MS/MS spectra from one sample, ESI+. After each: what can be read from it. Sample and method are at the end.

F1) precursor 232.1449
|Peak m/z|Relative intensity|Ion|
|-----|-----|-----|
|79.0549|2||
|79.9092|2||
|87.0445|12||
|98.0406|2||
|107.0495|4|C7H7O+|
|125.0954|4||
|126.1027|93|C6H12N3+|
|153.0532|2||
|172.0971|4||
|208.9541|3||
|232.1448|100|C13H18N3O+ precursor|
Annotation: C13H18N3O+; most likely C13H17N3O as [M+H]+. No structure assigned. (p = 0.76). Retention time: 1.3 min.

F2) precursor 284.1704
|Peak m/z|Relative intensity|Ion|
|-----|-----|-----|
|87.0441|23|C4H7O2+|
|89.0598|26|C4H9O2+|
|103.0757|4|C5H11O2+|
|117.0547|100|C5H9O3+|
|120.1182|3||
|121.0861|4||
|131.0702|14|C6H11O3+|
|133.0858|25|C6H13O3+|
|161.0806|4||
|177.8189|3||
|207.1240|4|C9H19O5+ (C2H7NO2 lost)|
|267.1448|22|C11H23O7+ (NH3 lost)|
|268.9445|4||
Annotation: [M+NH4]+ of C11H22O7; best candidate, uncertain: COC(=O)COCCOCCOCCOCCO. Likely class: Carboxylic acids and derivatives. (p = 0.69). Retention time: 1.9 min.
Ranked candidates for C11H22O7 [M+NH4]+: COC(=O)COCCOCCOCCOCCO: 0.69 | other: 0.31

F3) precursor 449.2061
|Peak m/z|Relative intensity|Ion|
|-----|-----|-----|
|83.0494|100|C5H7O+|
|85.0651|6|C5H9O+|
|87.0445|5|C4H7O2+|
|101.0595|7|C5H9O2+|
|120.9958|6|C3H5O3S+|
|127.0752|9|C7H11O2+|
|141.0908|18|C8H13O2+|
|207.0317|18|C7H11O5S+|
Annotation: Best ion formula, uncertain: C17H37O11S+. (p = 0.68). Retention time: 2.0 min.
Ranked candidates for C17H36O11S [M+H]+: CC(O)COCC(COCC(C)O)(COCC(C)O)COCC(O)CS(=O)(=O)O (in silico): 0.10 | other: 0.90

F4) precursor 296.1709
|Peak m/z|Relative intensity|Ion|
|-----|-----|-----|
|86.9957|5||
|87.0442|27|C4H7O2+|
|89.0599|44|C4H9O2+|
|103.0391|100|C4H7O3+|
|103.0757|6|C5H11O2+|
|115.0752|7|C6H11O2+|
|131.0704|13|C6H11O3+|
|133.0859|23|C6H13O3+|
|142.1121|6||
|175.0968|13|C8H15O4+|
|177.1126|10|C8H17O4+|
|191.0919|11|C8H15O5+|
|203.1092|6||
|269.1590|13|C11H25O7+ (HCN lost)|
|279.1436|26|C12H23O7+ (NH3 lost)|
Annotation: [M+NH4]+ of C12H22O7; best candidate, uncertain: 1,4,7,10,13,16-hexaoxacyclooctadecan-2-one, O=C1COCCOCCOCCOCCOCCO1. (p = 0.64). Retention time: 2.0 min.
Ranked candidates for C12H22O7 [M+NH4]+: 1,4,7,10,13,16-hexaoxacyclooctadecan-2-one, O=C1COCCOCCOCCOCCOCCO1: 0.64 | other: 0.36

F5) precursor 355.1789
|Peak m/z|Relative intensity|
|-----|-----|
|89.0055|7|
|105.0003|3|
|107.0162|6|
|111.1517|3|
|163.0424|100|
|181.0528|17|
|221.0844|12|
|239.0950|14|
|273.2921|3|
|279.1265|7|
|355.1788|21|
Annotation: Formula candidates: C15H31O7S+ 0.24. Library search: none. Retention time: 2.1 min.

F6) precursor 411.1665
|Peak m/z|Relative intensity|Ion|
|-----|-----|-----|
|197.1151|10|C9H18NaO3+|
|215.1259|1||
|255.1565|19|C12H24NaO4+|
|271.1517|3|C12H24NaO5+|
|273.1673|18|C12H26NaO5+|
|313.1980|45|C15H30NaO5+ (H2O4S lost)|
|393.1564|1||
|411.1662|100|C15H32NaO9S+ precursor|
Annotation: Best ion formula, uncertain: C15H32NaO9S+. (p = 0.65). Retention time: 2.2 min.

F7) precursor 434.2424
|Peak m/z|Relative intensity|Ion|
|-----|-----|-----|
|79.0622|3||
|79.0992|3||
|102.0909|4||
|117.0912|37|C6H13O2+|
|120.9954|20|C3H5O3S+|
|123.1166|3||
|139.0060|100|C3H7O4S+|
|157.0168|12|C3H9O5S+|
|175.1330|7|C9H19O3+|
|197.0478|50|C6H13O5S+|
|202.1083|5|C9H16NO4+|
|215.0580|5|C6H15O6S+|
|255.0898|19||
|273.0992|5|C9H21O7S+|
|313.1309|7||
|389.1844|15|C15H33O9S+ (C2H7N lost)|
Annotation: Best ion formula, uncertain: C17H40NO9S+. (p = 0.65). Retention time: 2.2 min.

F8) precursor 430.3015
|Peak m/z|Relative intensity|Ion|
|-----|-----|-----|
|75.0445|4|C3H7O2+|
|81.0701|16|C6H9+|
|83.0493|100|C5H7O+|
|85.0647|4||
|87.0443|23|C4H7O2+|
|89.0596|7|C4H9O2+|
|99.0440|6|C5H7O2+|
|101.0597|16|C5H9O2+|
|109.0647|6|C7H9O+|
|127.0754|41|C7H11O2+|
|129.0908|22|C7H13O2+|
|133.0858|7|C6H13O3+|
|141.0912|21|C8H13O2+|
|159.1015|19|C8H15O3+|
|217.1446|5|C11H21O4+|
|235.1543|6|C11H23O5+|
|367.2334|11|C17H35O8+ (C2H9NO lost)|
|385.2435|54|C17H37O9+ (C2H7N lost)|
Annotation: Best ion formula, uncertain: C19H44NO9+. (p = 0.65). Retention time: 2.2 min.

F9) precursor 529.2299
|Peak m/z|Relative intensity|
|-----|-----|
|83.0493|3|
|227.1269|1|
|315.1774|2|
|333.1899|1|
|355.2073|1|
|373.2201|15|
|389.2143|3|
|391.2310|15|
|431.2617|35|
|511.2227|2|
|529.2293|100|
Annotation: Formula candidates: C27H37N4O3S2+ 0.09. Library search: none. Retention time: 2.3 min.

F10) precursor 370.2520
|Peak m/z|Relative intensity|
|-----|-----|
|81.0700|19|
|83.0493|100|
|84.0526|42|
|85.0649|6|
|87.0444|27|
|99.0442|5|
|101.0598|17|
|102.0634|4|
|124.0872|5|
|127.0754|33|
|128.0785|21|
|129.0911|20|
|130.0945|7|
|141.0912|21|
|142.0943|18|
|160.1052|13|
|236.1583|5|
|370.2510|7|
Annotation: Best ion formula, uncertain: C17H37O8+. The selected precursor is its M+1 isotope peak. (p = 0.62). Retention time: 2.6 min.

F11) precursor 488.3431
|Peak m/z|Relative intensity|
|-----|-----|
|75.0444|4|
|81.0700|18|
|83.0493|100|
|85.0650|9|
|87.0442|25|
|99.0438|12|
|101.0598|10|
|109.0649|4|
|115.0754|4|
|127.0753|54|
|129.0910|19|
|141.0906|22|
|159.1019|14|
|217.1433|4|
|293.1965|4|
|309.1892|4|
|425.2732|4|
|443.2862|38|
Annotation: Neutral losses: C2H7N to 443.2862. By mass alone: 87.0442 C4H7O2+, 81.0700 C6H9+. Formula: undetermined. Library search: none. Retention time: 2.6 min.

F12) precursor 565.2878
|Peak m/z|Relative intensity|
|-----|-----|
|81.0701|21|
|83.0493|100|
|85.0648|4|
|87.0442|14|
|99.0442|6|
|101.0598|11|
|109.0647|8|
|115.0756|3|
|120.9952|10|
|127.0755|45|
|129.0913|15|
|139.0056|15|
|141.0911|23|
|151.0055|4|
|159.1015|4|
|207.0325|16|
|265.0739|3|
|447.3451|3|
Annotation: By mass alone: 87.0442 C4H7O2+, 81.0701 C6H9+. Formula: undetermined. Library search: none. Retention time: 2.6 min.

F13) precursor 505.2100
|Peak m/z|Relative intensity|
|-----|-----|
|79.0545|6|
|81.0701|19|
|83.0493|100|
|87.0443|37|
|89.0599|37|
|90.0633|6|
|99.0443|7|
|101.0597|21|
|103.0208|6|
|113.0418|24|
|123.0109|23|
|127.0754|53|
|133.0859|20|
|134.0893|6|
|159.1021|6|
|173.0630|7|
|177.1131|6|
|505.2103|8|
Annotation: By mass alone: 159.1021 C8H15O3+, 99.0443 C5H7O2+, 89.0599 C4H9O2+, 87.0443 C4H7O2+, 81.0701 C6H9+, 79.0545 C6H7+. Formula candidates: C23H37O10S+ 0.45. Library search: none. Retention time: 2.6 min.

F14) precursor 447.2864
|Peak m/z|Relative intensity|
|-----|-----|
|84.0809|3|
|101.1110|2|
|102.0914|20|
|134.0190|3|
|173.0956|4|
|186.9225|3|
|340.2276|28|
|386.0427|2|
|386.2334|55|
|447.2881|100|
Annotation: Formula candidates: C25H39N2O5+ 0.21. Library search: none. Retention time: 2.7 min.

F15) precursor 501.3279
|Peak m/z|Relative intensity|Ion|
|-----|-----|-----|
|75.0444|5|C3H7O2+|
|81.0701|18|C6H9+|
|83.0494|100|C5H7O+|
|85.0288|3||
|85.0648|8|C5H9O+|
|87.0443|18|C4H7O2+|
|99.0441|5|C5H7O2+|
|101.0599|10|C5H9O2+|
|109.0649|5|C7H9O+|
|115.0757|2||
|117.0914|5|C6H13O2+|
|127.0755|41|C7H11O2+|
|129.0909|10|C7H13O2+|
|141.0913|27|C8H13O2+|
|143.0700|3||
|157.0861|8|C8H13O3+|
|159.1019|7|C8H15O3+|
|501.3315|2|C23H49O11+ precursor|
Annotation: Best ion formula, uncertain: C23H49O11+. This ion alone may not settle the call. (p = 0.81). Retention time: 2.8 min.

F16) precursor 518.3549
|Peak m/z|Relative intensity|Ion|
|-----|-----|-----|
|75.0444|5|C3H7O2+|
|81.0700|21|C6H9+|
|83.0493|100|C5H7O+|
|85.0649|12|C5H9O+|
|87.0443|31|C4H7O2+|
|89.0598|43|C4H9O2+|
|101.0596|8|C5H9O2+|
|127.0756|59|C7H11O2+|
|129.0912|19|C7H13O2+|
|133.0865|25|C6H13O3+|
|141.0911|42|C8H13O2+|
|145.0864|5|C7H13O3+|
|147.1018|7|C7H15O3+|
|159.1024|7|C8H15O3+|
|177.1115|5|C8H17O4+|
|367.2317|6||
|447.3439|4||
|501.3246|18|C23H49O11+ (NH3 lost)|
Annotation: C23H52NO11+; most likely C23H48O11 as [M+NH4]+. No structure assigned. (p = 0.78). Retention time: 2.8 min.

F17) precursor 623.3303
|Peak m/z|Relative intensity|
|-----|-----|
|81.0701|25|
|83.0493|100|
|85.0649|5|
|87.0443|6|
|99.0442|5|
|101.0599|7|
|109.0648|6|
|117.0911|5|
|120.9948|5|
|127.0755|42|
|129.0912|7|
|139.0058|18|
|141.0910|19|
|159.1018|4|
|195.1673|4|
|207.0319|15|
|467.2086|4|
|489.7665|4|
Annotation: By mass alone: 87.0443 C4H7O2+, 81.0701 C6H9+. Formula: undetermined. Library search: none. Retention time: 2.9 min.

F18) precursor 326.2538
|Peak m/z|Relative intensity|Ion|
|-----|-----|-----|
|77.8790|2||
|99.0813|3||
|115.0753|5|C6H11O2+|
|117.0910|100|C6H13O2+|
|137.9521|3||
|175.1329|39|C9H19O3+|
|193.1443|3||
|309.2274|40|C15H33O6+ (NH3 lost)|
Annotation: [M+NH4]+ of C15H32O6; a weak lead is PPG (5), CC(O)COC(C)COC(C)COC(C)COC(C)CO or something close to it. Likely class: Organooxygen compounds. (p = 0.57). Retention time: 2.9 min.
Ranked candidates for C15H32O6 [M+NH4]+: PPG (5), CC(O)COC(C)COC(C)COC(C)COC(C)CO: 0.33 | OCCCOCCCOCCCOCCCOCCCO: 0.22 | CC(O)COCC(C)OCC(C)OCC(C)OCC(C)O (in silico): 0.06 | CC(O)COC(C)COCC(C)OCC(C)OCC(C)O: 0.04 | CC(O)COCC(C)OC(C)COCC(C)OC(C)CO: 0.03 | other: 0.32

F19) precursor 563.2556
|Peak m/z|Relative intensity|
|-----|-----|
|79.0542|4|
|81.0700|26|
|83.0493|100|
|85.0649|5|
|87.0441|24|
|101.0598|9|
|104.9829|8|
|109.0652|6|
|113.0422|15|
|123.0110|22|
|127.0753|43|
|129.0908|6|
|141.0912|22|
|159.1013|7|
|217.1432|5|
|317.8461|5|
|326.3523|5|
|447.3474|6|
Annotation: By mass alone: 109.0652 C7H9O+, 87.0441 C4H7O2+, 81.0700 C6H9+. Formula: undetermined. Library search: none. Retention time: 3.0 min.

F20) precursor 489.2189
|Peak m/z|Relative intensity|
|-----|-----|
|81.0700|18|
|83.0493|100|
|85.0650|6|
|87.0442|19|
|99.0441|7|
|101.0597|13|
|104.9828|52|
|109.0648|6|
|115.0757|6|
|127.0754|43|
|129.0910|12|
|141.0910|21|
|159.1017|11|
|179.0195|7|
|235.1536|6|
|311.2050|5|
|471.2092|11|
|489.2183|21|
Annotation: Neutral losses: H2O to 471.2092. Formula candidates: C19H37O14+ 0.70. Top candidate: [M+H]+ of C19H36O14. If C19H37O14+: fragments: 471.2092 C19H35O13+, 311.2050 C14H31O7+, 235.1536 C11H23O5+, 179.0195 C5H7O7+, 159.1017 C8H15O3+, 141.0910 C8H13O2+, 129.0910 C7H13O2+, 127.0754 C7H11O2+, 115.0757 C6H11O2+, 109.0648 C7H9O+, 104.9828 C2HO5+, 101.0597 C5H9O2+, 99.0441 C5H7O2+, 87.0442 C4H7O2+, 85.0650 C5H9O+, 83.0493 C5H7O+, 81.0700 C6H9+. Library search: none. Retention time: 3.0 min.

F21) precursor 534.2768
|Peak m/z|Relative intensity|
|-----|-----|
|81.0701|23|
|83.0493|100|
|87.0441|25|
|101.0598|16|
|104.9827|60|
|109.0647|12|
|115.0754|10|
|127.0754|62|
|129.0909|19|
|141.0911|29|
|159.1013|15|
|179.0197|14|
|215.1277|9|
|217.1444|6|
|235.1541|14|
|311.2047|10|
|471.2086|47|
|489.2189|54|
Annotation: Neutral losses: C2H7N to 489.2189. By mass alone: 87.0441 C4H7O2+, 81.0701 C6H9+. Formula candidates: C21H44NO14+ 0.12. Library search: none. Retention time: 3.0 min.

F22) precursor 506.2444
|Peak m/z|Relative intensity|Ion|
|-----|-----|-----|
|81.0700|20|C6H9+|
|83.0493|100|C5H7O+|
|87.0442|23|C4H7O2+|
|99.0440|8|C5H7O2+|
|101.0599|16|C5H9O2+|
|104.9828|51||
|109.0646|8|C7H9O+|
|115.0751|5|C6H11O2+|
|127.0754|51|C7H11O2+|
|129.0911|12|C7H13O2+|
|141.0912|26|C8H13O2+|
|159.1017|10|C8H15O3+|
|164.1078|4||
|179.0195|10||
|235.1543|5||
|311.2053|10||
|471.2098|26|C20H39O8S2+ (H2O + NH3 lost)|
|489.2187|41|C20H41O9S2+ (NH3 lost)|
Annotation: Best ion formula, uncertain: C20H44NO9S2+. (p = 0.61). Retention time: 3.0 min.

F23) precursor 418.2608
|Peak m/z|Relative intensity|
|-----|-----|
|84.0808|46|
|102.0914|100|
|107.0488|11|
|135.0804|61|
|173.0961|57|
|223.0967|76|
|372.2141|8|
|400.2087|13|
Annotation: By mass alone: 84.0808 C5H10N+. Formula candidates: C24H36NO5+ 0.29; C21H40NO5S+ 0.09. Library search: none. Retention time: 3.1 min.

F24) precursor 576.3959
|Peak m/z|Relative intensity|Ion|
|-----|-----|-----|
|81.0701|18|C6H9+|
|83.0493|100|C5H7O+|
|87.0441|21|C4H7O2+|
|89.0597|7|C4H9O2+|
|99.0441|7|C5H7O2+|
|101.0596|8|C5H9O2+|
|115.0754|5|C6H11O2+|
|127.0753|59|C7H11O2+|
|129.0913|14|C7H13O2+|
|133.0862|15|C6H13O3+|
|141.0911|24|C8H13O2+|
|157.0857|4|C8H13O3+|
|159.1020|6|C8H15O3+|
|217.1434|5|C11H21O4+|
|323.8768|4||
|367.2336|5||
|447.3456|7||
|559.3677|16|C26H55O12+ (NH3 lost)|
Annotation: C26H58NO12+; most likely C26H54O12 as [M+NH4]+. No structure assigned. (p = 0.81). Retention time: 3.1 min.

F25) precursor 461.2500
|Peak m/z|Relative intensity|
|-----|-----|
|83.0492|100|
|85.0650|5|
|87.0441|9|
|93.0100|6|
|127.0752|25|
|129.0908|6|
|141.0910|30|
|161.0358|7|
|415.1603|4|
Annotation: By mass alone: 87.0441 C4H7O2+. Formula candidates: C19H42O10P+ 0.17. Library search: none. Retention time: 3.2 min.

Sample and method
Mass spectrometer: Q-Exactive
Run details: run type: blank
Data set: Corn Time Laps II
